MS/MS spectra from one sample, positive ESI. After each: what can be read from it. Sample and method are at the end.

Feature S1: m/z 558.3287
m/z 86.099/5,159.093/5 C10H11N2+,171.151/4,195.112/6,201.123/5 C9H17N2O3+,263.140/35 C14H19N2O3+,360.191/100 C19H26N3O4+,361.193/14,555.244/5,558.331/16
ID: [M+H]+ of C29H43N5O6; a weak lead is CC(C)C(N)C(=O)NC(C(=O)N1CCCC1C(=O)N1CCCC1C(=O)NC(Cc1ccccc1)C(=O)O)C(C)C or something close to it. Likely class: Polypeptides. Estimated probability 0.64. Observed at 242 s.
Structure candidates for C29H43N5O6 [M+H]+, most likely first: CC(C)C(N)C(=O)NC(C(=O)N1CCCC1C(=O)N1CCCC1C(=O)NC(Cc1ccccc1)C(=O)O)C(C)C (64%); other (36%)

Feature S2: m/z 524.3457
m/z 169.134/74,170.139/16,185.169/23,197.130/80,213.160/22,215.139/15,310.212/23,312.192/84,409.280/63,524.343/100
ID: No annotation. Observed at 227 s.

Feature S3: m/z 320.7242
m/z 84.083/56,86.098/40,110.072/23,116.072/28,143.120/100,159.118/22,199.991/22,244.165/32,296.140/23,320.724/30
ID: Low-mass fragments fit 116.072 C5H10NO2+, 110.072 C5H8N3+. Observed at 229 s.

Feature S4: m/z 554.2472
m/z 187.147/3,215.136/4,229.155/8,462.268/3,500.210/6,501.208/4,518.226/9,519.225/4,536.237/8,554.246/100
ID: Mass differences fit H2O to 536.237, 2 H2O to 518.226. Observed at 253 s.

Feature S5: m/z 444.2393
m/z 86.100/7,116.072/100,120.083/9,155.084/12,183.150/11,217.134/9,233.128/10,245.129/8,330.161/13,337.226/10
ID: Ion formula probably C25H34NO6+. This scan alone may not settle the call. Much of the strong signal is not assigned to this ion. Observed at 256 s.

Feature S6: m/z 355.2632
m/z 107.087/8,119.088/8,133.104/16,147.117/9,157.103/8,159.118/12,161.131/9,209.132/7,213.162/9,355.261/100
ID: Low-mass fragments fit 147.117 C11H15+. Observed at 291 s.

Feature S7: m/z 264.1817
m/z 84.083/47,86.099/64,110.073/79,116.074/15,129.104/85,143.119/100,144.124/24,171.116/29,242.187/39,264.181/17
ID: Low-mass fragments fit 143.119 C7H15N2O+, 129.104 C6H13N2O+. Observed at 218 s.

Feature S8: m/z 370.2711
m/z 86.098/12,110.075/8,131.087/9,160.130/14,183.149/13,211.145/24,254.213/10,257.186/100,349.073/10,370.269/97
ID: Low-mass fragments fit 131.087 C10H11+. Observed at 268 s.

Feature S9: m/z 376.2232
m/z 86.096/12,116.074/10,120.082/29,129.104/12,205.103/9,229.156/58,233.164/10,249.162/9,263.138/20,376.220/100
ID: Low-mass fragments fit 86.096 C5H12N+. Observed at 231 s.

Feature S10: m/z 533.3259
m/z 126.023/43 C2H8NO3S+,148.005/14,337.253/16,355.261/12 C19H35N2O4+,462.268/39 C26H40NO4S+ (H9NO3 lost),463.268/13,480.278/100 C26H42NO5S+ (2 H2O + NH3 lost),481.282/19,516.299/14 C26H46NO7S+ (NH3 lost),530.297/17
ID: [M+NH4]+ of C26H45NO7S; a weak lead is taurohyocholic acid, CC(CCC(=O)NCCS(=O)(=O)O)C1CCC2C3C(O)C(O)C4CC(O)CCC4(C)C3CCC12C or something close to it. Likely class: Steroids and steroid derivatives. Estimated probability 0.55. Observed at 226 s.
Structure candidates for C26H45NO7S [M+NH4]+, most likely first: taurohyocholic acid, CC(CCC(=O)NCCS(=O)(=O)O)C1CCC2C3C(O)C(O)C4CC(O)CCC4(C)C3CCC12C (14%); other (86%)

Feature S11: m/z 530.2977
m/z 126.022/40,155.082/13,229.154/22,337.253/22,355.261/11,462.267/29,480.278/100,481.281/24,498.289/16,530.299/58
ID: Low-mass fragments fit 155.082 C7H11N2O2+. Observed at 235 s.

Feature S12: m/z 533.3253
m/z 126.024/20,227.144/12 C16H19O+,337.253/40,338.256/13,462.267/100 C26H40NO4S+ (H9NO3 lost),463.273/39,480.275/39,498.287/55,516.300/60 C26H46NO7S+ (NH3 lost),517.300/13
ID: Likely Taurocholic acid, CC(CCC(=O)NCCS(=O)(=O)O)C1CCC2C3C(O)CC4CC(O)CCC4(C)C3CC(O)C12C or a close isomer (C26H45NO7S, [M+NH4]+). Likely class: Steroids and steroid derivatives. Estimated probability 0.83. Observed at 261 s.
Structure candidates for C26H45NO7S [M+NH4]+, most likely first: Taurocholic acid, CC(CCC(=O)NCCS(=O)(=O)O)C1CCC2C3C(O)CC4CC(O)CCC4(C)C3CC(O)C12C (43%); CC(CCC(=O)NCCS(=O)(=O)O)C1CCC2C3(O)CCC4CC(O)CCC4(C)C3CC(O)C12C (9%); CC(CCC(=O)NCCS(=O)(=O)O)C1CCC2C3C(O)CC4CC(O)CCC4(C)C3(O)CCC12C (5%); CC1CC(O)CC2CC(O)C3C(CC(O)C4(C)C(C(C)CCC(=O)NCCS(=O)(=O)O)CCC34)C12 (5%); CC(CCC(=O)NCCS(=O)(=O)O)C1C(O)CC2C3C(O)CC4CC(O)CCC4(C)C3CCC21C (4%); other (34%)

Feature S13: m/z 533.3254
m/z 126.023/48 C2H8NO3S+,148.007/19 C4H6NO3S+,337.253/34,462.269/27 C26H40NO4S+ (H9NO3 lost),478.258/25,480.278/100 C26H42NO5S+ (2 H2O + NH3 lost),481.286/24 C26H43NO5S+•,498.287/33,530.296/35,531.306/17
ID: [M+NH4]+ of C26H45NO7S; a weak lead is Taurocholic acid, CC(CCC(=O)NCCS(=O)(=O)O)C1CCC2C3C(O)CC4CC(O)CCC4(C)C3CC(O)C12C or something close to it. Likely class: Steroids and steroid derivatives. Estimated probability 0.58. Observed at 238 s.

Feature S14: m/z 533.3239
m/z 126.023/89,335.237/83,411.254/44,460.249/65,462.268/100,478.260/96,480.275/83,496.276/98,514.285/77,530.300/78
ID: [M+NH4]+ of C26H45NO7S; a weak lead is Taurocholic acid, CC(CCC(=O)NCCS(=O)(=O)O)C1CCC2C3C(O)CC4CC(O)CCC4(C)C3CC(O)C12C or something close to it. Observed at 242 s.

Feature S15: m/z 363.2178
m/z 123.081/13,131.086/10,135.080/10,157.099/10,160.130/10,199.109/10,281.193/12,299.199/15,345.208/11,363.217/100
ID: The ion is C21H31O5+. This scan alone may not settle the call. Observed at 268 s.

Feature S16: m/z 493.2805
m/z 281.227/28 C21H29+,299.163/14,299.237/90 C21H31O+,300.240/24,317.247/100 C21H33O2+,318.253/15,335.256/36,460.249/14 C26H36O7+•,478.265/21,493.278/21 C27H41O8+ precursor
ID: Ion formula probably C27H41O8+. This scan alone may not settle the call. Estimated probability 0.75. Observed at 292 s.

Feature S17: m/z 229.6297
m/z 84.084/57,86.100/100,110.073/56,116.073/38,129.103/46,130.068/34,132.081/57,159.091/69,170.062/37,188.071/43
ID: No annotation. Observed at 219 s.

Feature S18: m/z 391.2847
m/z 133.102/13 C10H13+,213.169/8,337.242/7,338.257/12,355.264/100 C24H35O2+ (2 H2O lost),356.265/28,371.256/9,373.272/31,374.278/8,391.286/12 C24H39O4+ precursor
ID: The ion is C24H39O4+. This scan alone may not settle the call. Estimated probability 0.98. Observed at 290 s.

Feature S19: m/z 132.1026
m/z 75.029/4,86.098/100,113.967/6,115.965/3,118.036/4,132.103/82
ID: Ion formula probably C6H14NO2+. Observed at 291 s.

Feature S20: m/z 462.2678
m/z 119.087/5,126.022/19 C2H8NO3S+,159.118/5 C12H15+,185.131/6,208.064/14 C7H14NO4S+,227.140/6,245.112/6,319.243/5 C24H31+,337.252/24 C24H33O+,462.267/100 C26H40NO4S+ precursor
ID: Ion formula probably C26H40NO4S+. Estimated probability 0.64. Observed at 249 s.

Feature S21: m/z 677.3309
m/z 121.089/12 C8H11N+•,132.082/10 C9H10N+,136.079/18,173.093/25 C7H13N2O3+,261.124/19 C14H17N2O3+,270.145/93,271.152/24,480.281/28 C23H38N5O6+,675.349/12,677.329/100 C35H45N6O8+ precursor
ID: Likely NC(Cc1ccc(O)cc1)C(=O)N1CCCC1C(=O)NC(Cc1ccccc1)C(=O)N1CCCC1C(=O)NCC(=O)N1CCCC1C(=O)O or a close isomer (C35H44N6O8, [M+H]+). Estimated probability 0.70. Observed at 230 s.
Structure candidates for C35H44N6O8 [M+H]+, most likely first: NC(Cc1ccc(O)cc1)C(=O)N1CCCC1C(=O)NC(Cc1ccccc1)C(=O)N1CCCC1C(=O)NCC(=O)N1CCCC1C(=O)O (70%); other (30%)

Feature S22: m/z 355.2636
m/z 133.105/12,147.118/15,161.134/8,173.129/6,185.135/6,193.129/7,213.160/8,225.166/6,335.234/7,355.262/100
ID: Low-mass fragments fit 161.134 C12H17+, 147.118 C11H15+. Observed at 290 s.

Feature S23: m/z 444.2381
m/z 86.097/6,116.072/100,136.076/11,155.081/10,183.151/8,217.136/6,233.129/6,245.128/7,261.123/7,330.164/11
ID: Ion formula probably C25H34NO6+. This scan alone may not settle the call. Observed at 257 s.

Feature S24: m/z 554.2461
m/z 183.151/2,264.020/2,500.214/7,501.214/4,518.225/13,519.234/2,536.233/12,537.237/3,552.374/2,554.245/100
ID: Mass differences fit 2 H2O to 518.225, 3 H2O to 500.214. Observed at 260 s.

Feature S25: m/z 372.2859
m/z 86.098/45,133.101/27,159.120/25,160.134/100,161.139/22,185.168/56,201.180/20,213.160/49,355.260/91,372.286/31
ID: C19H38N3O4+; most likely C19H37N3O4 as [M+H]+. No structure assigned. Observed at 274 s.

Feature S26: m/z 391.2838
m/z 119.083/6,213.163/10,241.191/6,337.251/12,338.259/8,355.263/100 C24H35O2+ (2 H2O lost),356.267/24,373.270/25,374.275/9,391.287/10 C24H39O4+ precursor
ID: The ion is C24H39O4+. This scan alone may not settle the call. Estimated probability 0.98. Observed at 289 s.

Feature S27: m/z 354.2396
m/z 98.060/7 C5H8NO+,130.054/5,167.123/7,183.142/5,215.145/7 C15H19O+,232.152/5,257.014/6,257.186/77 C13H25N2O3+ (C5H7NO lost),337.239/6,354.241/100 C18H32N3O4+ precursor
ID: Ion formula probably C18H32N3O4+. This scan alone may not settle the call. Estimated probability 0.88. Observed at 252 s.

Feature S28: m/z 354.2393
m/z 126.056/6,159.095/7,160.135/14,167.114/8,195.118/8 C15H15+,199.180/6,227.173/4,257.187/78 C13H25N2O3+ (C5H7NO lost),258.200/10,354.240/100 C18H32N3O4+ precursor
ID: C18H32N3O4+; most likely C18H31N3O4 as [M+H]+. No structure assigned. Estimated probability 0.72. Observed at 249 s.

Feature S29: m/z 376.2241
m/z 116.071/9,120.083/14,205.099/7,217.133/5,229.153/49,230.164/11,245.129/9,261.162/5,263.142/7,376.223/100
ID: Ion formula probably C20H30N3O4+. Observed at 232 s.

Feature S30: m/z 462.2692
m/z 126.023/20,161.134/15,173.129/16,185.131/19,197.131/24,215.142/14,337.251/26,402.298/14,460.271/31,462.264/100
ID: Low-mass fragments fit 161.134 C12H17+. Observed at 229 s.

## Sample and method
Sample origin: Mus musculus
Mass spectrometer: maXis
Run details: strain: C57Bl/6; genotype: Cd8a knockout; material: feces; time: 11 months; antibiotics: none; extract: ethanol-water (9:1); treatment: high-fat diet; health: SI, NASH, obese, CD8KO; method: reverse phase C18, ESI positive, maXis Impact HD
Study: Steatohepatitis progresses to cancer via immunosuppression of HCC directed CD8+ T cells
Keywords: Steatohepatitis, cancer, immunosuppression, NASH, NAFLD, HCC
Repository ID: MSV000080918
